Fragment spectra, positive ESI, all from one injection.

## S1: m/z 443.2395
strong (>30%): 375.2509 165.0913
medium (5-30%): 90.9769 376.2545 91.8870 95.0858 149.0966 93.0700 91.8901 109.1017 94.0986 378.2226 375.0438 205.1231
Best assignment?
By mass alone: 149.0966 C10H13O+, 109.1017 C8H13+, 95.0858 C7H11+, 93.0700 C7H9+. Ranked ion formulas (unconfirmed): C21H35N2O8+ 0.19. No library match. It comes off at 5.2 min.

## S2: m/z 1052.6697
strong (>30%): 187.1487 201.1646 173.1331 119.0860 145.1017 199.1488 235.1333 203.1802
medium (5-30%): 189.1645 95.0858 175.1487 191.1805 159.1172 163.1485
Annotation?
By mass alone: 173.1331 C13H17+, 163.1485 C12H19+, 159.1172 C12H15+, 145.1017 C11H13+, 119.0860 C9H11+, 95.0858 C7H11+. No confident formula. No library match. It comes off at 5.2 min.

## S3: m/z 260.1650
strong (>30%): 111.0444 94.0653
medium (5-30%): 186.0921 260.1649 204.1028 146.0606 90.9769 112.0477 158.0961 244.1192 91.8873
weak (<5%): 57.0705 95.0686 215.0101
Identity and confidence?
C16H22NO2+; most likely C16H21NO2 as [M+H]+. No structure assigned. Class: Benzene and substituted derivatives. Confidence 0.86. It comes off at 5.2 min.
Assigned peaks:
260.1649 C16H22NO2+ (precursor)
204.1028 C12H14NO2+
186.0921 C12H12NO+
158.0961 C11H12N+
146.0606 C9H8NO+
111.0444 C6H7O2+
94.0653 C6H8N+
57.0705 C4H9+

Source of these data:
Organism: Homo sapiens
MS platform: Q Exactive
Method: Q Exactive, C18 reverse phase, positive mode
Extract: methanol-water (1:1)
Treatment: omnivore diet
Material: feces
Material form: aqueous
Project: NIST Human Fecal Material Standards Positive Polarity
